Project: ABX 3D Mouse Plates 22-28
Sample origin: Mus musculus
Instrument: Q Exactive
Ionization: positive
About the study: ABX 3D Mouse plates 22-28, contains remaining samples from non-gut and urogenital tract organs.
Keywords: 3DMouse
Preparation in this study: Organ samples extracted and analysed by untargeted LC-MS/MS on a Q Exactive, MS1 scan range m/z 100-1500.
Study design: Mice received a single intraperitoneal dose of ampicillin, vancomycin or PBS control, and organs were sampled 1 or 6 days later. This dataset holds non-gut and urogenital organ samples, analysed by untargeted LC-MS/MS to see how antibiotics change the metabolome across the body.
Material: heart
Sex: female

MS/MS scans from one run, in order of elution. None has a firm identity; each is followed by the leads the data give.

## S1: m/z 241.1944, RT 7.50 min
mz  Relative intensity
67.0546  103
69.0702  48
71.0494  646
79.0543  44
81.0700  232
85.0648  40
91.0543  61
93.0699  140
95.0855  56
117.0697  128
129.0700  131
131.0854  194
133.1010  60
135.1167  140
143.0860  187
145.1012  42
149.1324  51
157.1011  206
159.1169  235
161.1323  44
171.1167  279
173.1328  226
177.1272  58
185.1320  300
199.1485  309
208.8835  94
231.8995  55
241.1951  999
Ion formula probably C18H25+. Confidence 0.80.
Assigned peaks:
67.0546 C5H7+
69.0702 C5H9+
79.0543 C6H7+
81.0700 C6H9+
91.0543 C7H7+
93.0699 C7H9+
95.0855 C7H11+
117.0697 C9H9+
129.0700 C10H9+
131.0854 C10H11+
133.1010 C10H13+
135.1167 C10H15+
143.0860 C11H11+
145.1012 C11H13+
149.1324 C11H17+
157.1011 C12H13+
159.1169 C12H15+
161.1323 C12H17+
171.1167 C13H15+
173.1328 C13H17+
185.1320 C14H17+
199.1485 C15H19+
241.1951 C18H25+ precursor

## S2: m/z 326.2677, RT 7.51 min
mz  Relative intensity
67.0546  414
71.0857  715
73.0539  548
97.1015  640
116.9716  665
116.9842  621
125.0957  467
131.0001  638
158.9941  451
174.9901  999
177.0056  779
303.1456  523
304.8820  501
Composition C19H36NO3+; not identified further. A better scan would help confirm this.

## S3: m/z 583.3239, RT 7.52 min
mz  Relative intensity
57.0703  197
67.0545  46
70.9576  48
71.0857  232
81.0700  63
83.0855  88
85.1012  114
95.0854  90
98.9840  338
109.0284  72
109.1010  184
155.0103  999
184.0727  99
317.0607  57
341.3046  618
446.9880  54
Probably LPI 18:0, C27H53O12P, as [M+H-H2O]+. Confidence 0.81.
Assigned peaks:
57.0703 C4H9+
67.0545 C5H7+
71.0857 C5H11+
81.0700 C6H9+
83.0855 C6H11+
85.1012 C6H13+
95.0854 C7H11+
98.9840 H4O4P+
109.0284 C6H5O2+
109.1010 C8H13+
155.0103 C3H8O5P+
341.3046 C21H41O3+

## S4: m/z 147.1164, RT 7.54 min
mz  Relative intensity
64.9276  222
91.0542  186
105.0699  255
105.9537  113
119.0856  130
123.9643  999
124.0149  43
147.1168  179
Ion formula probably C11H15+. Much of the strong signal is not assigned to this ion.

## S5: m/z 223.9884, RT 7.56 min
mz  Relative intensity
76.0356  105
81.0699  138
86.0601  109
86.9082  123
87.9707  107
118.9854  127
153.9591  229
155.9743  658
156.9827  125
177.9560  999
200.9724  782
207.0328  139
Reads as inorganic or metal-containing ion. Confidence 0.80.

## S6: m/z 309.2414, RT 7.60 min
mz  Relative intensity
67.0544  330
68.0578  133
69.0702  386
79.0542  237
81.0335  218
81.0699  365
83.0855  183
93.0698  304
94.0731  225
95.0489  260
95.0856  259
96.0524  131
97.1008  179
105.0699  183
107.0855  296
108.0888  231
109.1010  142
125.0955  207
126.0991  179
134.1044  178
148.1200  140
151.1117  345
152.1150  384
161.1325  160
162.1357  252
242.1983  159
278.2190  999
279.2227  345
Composition C19H33O3+; not identified further. Confidence 0.99.
Assigned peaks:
67.0544 C5H7+
69.0702 C5H9+
79.0542 C6H7+
81.0335 C5H5O+
81.0699 C6H9+
83.0855 C6H11+
93.0698 C7H9+
95.0489 C6H7O+
95.0856 C7H11+
97.1008 C7H13+
105.0699 C8H9+
107.0855 C8H11+
109.1010 C8H13+
125.0955 C8H13O+
151.1117 C10H15O+
161.1325 C12H17+

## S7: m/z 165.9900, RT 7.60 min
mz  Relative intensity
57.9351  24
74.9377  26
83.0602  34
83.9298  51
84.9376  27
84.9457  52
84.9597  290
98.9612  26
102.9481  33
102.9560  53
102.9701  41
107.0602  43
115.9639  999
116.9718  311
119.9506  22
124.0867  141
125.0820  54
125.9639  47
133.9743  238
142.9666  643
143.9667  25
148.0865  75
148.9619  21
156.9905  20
Reads as inorganic or metal-containing ion. Confidence 0.80.

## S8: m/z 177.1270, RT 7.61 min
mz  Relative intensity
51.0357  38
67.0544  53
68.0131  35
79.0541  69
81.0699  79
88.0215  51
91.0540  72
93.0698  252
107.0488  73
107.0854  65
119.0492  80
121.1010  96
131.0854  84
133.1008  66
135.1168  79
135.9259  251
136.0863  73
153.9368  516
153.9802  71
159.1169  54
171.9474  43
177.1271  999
Composition C12H17O+; not identified further. Confidence 1.00.
Assigned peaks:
67.0544 C5H7+
79.0541 C6H7+
81.0699 C6H9+
91.0540 C7H7+
93.0698 C7H9+
107.0488 C7H7O+
107.0854 C8H11+
119.0492 C8H7O+
121.1010 C9H13+
131.0854 C10H11+
133.1008 C10H13+
135.1168 C10H15+
159.1169 C12H15+
177.1271 C12H17O+ precursor

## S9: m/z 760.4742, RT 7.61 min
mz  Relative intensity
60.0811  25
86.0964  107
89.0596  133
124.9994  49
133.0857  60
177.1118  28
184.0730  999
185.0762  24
Fragments with one fitting formula: 133.0857 C6H13O3+, 89.0596 C4H9O2+, 86.0964 C5H12N+.

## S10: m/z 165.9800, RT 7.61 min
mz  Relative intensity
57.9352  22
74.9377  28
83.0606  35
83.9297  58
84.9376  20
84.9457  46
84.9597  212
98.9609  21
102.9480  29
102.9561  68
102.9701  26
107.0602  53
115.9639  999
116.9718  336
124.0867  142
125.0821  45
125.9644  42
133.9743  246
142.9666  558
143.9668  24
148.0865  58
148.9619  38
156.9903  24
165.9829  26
Reads as inorganic or metal-containing ion. Confidence 0.80.

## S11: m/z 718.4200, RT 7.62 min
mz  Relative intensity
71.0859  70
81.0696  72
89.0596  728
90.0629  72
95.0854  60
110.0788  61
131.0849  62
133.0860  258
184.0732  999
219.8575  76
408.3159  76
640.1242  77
Fragments with one fitting formula: 133.0860 C6H13O3+, 131.0849 C10H11+, 95.0854 C7H11+, 89.0596 C4H9O2+, 81.0696 C6H9+, 71.0859 C5H11+.

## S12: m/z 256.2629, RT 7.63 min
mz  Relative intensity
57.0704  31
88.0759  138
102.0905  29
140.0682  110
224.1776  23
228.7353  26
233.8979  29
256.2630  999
Tentatively Palmitamide, CCCCCCCCCCCCCCCC(N)=O or a related isomer (C16H33NO, [M+H]+). A better scan would help confirm this. Confidence 0.58.
Assigned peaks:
57.0704 C4H9+
88.0759 C4H10NO+
102.0905 C5H12NO+
256.2630 C16H34NO+ precursor
Structure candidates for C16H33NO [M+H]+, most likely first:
Palmitamide, CCCCCCCCCCCCCCCC(N)=O (0.37)
4-Dodecylmorpholine, CCCCCCCCCCCCN1CCOCC1 (0.04)
something else (0.59)

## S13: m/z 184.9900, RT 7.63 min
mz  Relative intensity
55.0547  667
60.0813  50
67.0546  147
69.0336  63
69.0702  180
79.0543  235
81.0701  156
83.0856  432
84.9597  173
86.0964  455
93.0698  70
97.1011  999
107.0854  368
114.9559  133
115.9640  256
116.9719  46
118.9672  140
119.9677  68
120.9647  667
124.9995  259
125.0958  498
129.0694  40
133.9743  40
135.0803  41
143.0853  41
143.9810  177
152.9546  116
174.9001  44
Reads as inorganic or metal-containing ion. A better scan would help confirm this. Confidence 0.78.

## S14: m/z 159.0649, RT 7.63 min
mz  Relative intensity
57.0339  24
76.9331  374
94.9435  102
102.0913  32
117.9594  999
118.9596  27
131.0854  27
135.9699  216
Reads as inorganic or metal-containing ion. Confidence 0.80.

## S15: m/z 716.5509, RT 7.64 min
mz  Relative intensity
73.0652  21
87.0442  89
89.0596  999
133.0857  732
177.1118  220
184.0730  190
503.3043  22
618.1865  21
Tentatively CCCCCCCCCCCCCCOCCOCCOCCOCCOCCOCCOCCOCCOCCOCCOCCO or a related isomer (C36H74O12, [M+NH4]+). Likely class: Organooxygen compounds. Confidence 0.62.
Assigned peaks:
87.0442 C4H7O2+
89.0596 C4H9O2+
133.0857 C6H13O3+
177.1118 C8H17O4+
184.0730 C9H12O4+•
Structure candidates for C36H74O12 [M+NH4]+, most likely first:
CCCCCCCCCCCCCCOCCOCCOCCOCCOCCOCCOCCOCCOCCOCCOCCO (0.62)
something else (0.38)

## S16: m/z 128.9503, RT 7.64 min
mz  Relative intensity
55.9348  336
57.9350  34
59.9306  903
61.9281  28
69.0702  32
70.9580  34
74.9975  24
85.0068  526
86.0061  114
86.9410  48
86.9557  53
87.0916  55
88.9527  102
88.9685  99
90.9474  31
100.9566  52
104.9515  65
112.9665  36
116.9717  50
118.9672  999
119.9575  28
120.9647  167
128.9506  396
Reads as inorganic or metal-containing ion. Confidence 0.80.

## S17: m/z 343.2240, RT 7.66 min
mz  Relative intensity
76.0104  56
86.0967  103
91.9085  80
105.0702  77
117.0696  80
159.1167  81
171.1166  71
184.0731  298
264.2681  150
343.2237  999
Fragments with one fitting formula: 159.1167 C12H15+, 117.0696 C9H9+, 105.0702 C8H9+, 86.0967 C5H12N+.

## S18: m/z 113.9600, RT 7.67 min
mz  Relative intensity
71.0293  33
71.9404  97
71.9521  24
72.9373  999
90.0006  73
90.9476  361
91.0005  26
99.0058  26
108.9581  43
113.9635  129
Reads as inorganic or metal-containing ion. Confidence 0.80.

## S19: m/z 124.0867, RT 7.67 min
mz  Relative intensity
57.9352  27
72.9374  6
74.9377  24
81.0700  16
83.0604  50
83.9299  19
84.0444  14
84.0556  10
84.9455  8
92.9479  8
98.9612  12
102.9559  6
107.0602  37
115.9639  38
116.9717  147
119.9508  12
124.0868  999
Reads as inorganic or metal-containing ion. Confidence 0.80.
